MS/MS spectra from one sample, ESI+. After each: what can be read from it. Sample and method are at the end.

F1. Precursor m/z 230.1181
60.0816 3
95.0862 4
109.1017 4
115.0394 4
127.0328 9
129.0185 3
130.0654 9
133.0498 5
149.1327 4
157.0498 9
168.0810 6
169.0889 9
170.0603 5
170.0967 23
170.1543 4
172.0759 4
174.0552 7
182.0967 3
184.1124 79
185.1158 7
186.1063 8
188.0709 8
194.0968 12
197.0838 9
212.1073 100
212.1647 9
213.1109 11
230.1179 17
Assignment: Low-mass fragments fit 170.0967 C12H12N+, 130.0654 C9H8N+. RT = 31.7 min

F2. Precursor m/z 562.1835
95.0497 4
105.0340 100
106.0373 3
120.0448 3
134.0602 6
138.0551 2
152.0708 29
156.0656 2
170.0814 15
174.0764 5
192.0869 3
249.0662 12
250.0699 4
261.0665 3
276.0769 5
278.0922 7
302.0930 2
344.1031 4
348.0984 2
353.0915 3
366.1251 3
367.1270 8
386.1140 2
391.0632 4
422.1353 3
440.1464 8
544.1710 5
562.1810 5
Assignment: Low-mass fragments fit 170.0814 C8H12NO3+, 152.0708 C8H10NO2+. RT = 31.7 min

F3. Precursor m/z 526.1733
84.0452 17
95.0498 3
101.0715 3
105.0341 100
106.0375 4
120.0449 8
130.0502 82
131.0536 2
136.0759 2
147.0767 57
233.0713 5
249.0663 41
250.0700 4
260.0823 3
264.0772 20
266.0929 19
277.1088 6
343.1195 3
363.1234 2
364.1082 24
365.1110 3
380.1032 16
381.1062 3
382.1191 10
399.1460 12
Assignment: Low-mass fragments fit 147.0767 C5H11N2O3+, 130.0502 C5H8NO3+. RT = 31.7 min

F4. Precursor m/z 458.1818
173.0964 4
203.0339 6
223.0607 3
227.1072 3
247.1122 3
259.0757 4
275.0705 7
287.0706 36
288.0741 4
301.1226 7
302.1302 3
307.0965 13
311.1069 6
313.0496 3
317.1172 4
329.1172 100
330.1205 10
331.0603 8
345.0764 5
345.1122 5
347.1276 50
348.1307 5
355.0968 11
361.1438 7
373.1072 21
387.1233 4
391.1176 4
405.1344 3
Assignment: Reads as metal adduct ion. (p = 0.51). RT = 31.7 min

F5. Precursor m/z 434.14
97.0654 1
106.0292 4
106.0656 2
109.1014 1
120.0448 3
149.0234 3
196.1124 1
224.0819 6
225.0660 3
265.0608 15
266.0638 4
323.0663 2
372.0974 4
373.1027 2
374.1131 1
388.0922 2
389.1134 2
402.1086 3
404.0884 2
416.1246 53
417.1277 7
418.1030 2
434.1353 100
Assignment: Likely iron adduct ion: FeC15H35O8Cl+. (p = 0.51). RT = 31.7 min

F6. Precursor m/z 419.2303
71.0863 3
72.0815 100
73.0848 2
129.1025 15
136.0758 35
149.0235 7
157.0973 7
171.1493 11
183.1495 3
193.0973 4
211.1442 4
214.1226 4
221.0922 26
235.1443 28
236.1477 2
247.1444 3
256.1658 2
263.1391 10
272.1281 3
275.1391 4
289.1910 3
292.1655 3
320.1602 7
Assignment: Low-mass fragments fit 171.1493 C9H19N2O+, 157.0973 C7H13N2O2+, 136.0758 C8H10NO+, 129.1025 C6H13N2O+. RT = 31.7 min

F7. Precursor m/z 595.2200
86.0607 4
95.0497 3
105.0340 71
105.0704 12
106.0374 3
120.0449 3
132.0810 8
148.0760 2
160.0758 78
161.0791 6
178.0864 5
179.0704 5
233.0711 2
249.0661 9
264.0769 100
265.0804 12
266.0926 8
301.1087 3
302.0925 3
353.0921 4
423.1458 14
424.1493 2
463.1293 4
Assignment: Low-mass fragments fit 132.0810 C9H10N+, 105.0704 C8H9+. RT = 31.8 min

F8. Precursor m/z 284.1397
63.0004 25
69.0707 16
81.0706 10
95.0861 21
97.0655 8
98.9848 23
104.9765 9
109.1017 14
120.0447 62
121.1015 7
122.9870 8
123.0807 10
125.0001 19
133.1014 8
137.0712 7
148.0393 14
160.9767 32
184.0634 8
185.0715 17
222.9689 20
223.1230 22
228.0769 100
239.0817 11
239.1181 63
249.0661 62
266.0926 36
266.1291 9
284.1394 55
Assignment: Likely calcium adduct ion: CaC10H25N2O3Na+. (p = 0.56). RT = 31.8 min

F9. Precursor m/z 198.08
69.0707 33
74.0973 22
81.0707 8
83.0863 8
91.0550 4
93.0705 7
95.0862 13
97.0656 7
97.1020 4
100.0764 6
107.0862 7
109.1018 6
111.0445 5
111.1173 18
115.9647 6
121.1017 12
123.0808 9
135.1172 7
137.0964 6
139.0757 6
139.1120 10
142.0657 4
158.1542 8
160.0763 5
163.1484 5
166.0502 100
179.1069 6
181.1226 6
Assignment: Low-mass fragments fit 137.0964 C9H13O+, 135.1172 C10H15+, 123.0808 C8H11O+, 121.1017 C9H13+, 109.1018 C8H13+, 107.0862 C8H11+, 93.0705 C7H9+. RT = 31.8 min

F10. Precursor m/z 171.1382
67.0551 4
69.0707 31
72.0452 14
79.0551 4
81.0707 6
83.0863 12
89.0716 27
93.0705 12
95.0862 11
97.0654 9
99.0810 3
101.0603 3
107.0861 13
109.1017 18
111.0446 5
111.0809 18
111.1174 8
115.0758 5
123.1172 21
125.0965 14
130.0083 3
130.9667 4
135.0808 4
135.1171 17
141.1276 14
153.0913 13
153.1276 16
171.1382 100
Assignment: Low-mass fragments fit 153.1276 C10H17O+, 141.1276 C9H17O+, 125.0965 C8H13O+, 123.1172 C9H15+, 115.0758 C6H11O2+, 111.1174 C8H15+, 111.0809 C7H11O+, 109.1017 C8H13+, 101.0603 C5H9O2+, 99.0810 C6H11O+, 97.0654 C6H9O+, 95.0862 C7H11+. RT = 31.8 min

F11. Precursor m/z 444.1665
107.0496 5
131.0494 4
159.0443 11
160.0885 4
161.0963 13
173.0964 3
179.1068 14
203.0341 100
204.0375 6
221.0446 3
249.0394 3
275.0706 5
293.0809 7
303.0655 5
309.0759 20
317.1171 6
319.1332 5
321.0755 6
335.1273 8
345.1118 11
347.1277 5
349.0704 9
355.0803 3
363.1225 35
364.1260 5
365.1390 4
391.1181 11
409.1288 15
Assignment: Reads as metal adduct ion. (p = 0.51). RT = 31.8 min

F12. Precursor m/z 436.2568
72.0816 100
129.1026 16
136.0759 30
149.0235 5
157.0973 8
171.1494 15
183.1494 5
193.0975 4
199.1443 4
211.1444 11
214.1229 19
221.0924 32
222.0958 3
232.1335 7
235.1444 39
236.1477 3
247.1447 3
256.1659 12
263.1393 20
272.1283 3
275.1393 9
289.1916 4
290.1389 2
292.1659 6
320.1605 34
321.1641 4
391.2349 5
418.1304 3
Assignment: Low-mass fragments fit 171.1494 C9H19N2O+, 157.0973 C7H13N2O2+, 136.0759 C8H10NO+, 129.1026 C6H13N2O+. RT = 31.8 min

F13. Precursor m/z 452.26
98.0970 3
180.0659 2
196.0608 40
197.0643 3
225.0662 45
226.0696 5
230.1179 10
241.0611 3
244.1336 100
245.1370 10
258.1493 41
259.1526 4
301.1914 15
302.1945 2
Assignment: Unassigned. RT = 31.8 min

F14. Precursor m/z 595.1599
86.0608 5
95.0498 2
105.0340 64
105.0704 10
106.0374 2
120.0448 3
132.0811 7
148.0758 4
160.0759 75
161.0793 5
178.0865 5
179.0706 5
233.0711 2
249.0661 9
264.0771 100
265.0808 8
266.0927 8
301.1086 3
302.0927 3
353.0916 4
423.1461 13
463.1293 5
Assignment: Low-mass fragments fit 132.0811 C9H10N+, 105.0704 C8H9+. RT = 31.8 min

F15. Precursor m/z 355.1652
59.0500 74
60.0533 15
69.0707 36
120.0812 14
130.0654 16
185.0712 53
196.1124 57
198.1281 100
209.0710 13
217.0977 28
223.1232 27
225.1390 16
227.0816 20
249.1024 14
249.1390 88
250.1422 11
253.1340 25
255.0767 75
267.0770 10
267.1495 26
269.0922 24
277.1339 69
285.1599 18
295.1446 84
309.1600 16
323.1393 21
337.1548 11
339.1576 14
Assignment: Likely calcium adduct ion: CaC11H29N3O7+. (p = 0.64). RT = 31.9 min

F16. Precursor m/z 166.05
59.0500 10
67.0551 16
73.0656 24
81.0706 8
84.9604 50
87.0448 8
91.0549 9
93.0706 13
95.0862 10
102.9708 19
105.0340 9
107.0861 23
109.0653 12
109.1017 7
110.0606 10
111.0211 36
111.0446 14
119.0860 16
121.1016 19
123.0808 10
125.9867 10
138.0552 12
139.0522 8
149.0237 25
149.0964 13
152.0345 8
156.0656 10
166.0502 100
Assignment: Low-mass fragments fit 138.0552 C7H8NO2+, 111.0446 C6H7O2+, 110.0606 C6H8NO+, 91.0549 C7H7+. RT = 31.9 min

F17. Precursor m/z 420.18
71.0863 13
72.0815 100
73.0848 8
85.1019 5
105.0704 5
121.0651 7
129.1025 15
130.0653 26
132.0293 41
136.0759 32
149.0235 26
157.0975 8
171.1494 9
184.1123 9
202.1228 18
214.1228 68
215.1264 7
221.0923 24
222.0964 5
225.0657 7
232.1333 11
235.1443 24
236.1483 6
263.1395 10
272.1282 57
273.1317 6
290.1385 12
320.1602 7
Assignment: Low-mass fragments fit 171.1494 C9H19N2O+, 157.0975 C7H13N2O2+, 136.0759 C8H10NO+, 130.0653 C9H8N+, 129.1025 C6H13N2O+, 121.0651 C8H9O+, 105.0704 C8H9+. RT = 31.9 min

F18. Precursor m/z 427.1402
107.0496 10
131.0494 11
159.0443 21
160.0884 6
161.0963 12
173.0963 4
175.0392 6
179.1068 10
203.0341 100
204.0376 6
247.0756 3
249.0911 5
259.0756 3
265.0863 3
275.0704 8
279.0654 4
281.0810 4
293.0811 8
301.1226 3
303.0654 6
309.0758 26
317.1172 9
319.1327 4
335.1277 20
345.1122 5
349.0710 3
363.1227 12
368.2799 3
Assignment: Low-mass fragments fit 107.0496 C7H7O+. RT = 31.9 min

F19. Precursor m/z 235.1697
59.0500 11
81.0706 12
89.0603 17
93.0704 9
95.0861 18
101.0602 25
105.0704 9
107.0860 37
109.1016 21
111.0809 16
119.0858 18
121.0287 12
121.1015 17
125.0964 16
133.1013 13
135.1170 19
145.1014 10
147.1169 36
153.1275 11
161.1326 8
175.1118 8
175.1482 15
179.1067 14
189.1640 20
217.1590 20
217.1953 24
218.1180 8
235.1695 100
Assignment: Low-mass fragments fit 161.1326 C12H17+, 153.1275 C10H17O+, 147.1169 C11H15+, 145.1014 C11H13+, 135.1170 C10H15+, 133.1013 C10H13+, 125.0964 C8H13O+, 121.1015 C9H13+, 119.0858 C9H11+, 111.0809 C7H11O+, 109.1016 C8H13+, 107.0860 C8H11+, 105.0704 C8H9+, 101.0602 C5H9O2+, 95.0861 C7H11+, 93.0704 C7H9+, 89.0603 C4H9O2+. RT = 31.9 min

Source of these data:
Sample origin: Aspergillus terreus
Mass spectrometer: Q Exactive
Project: FAC-MS A terreus
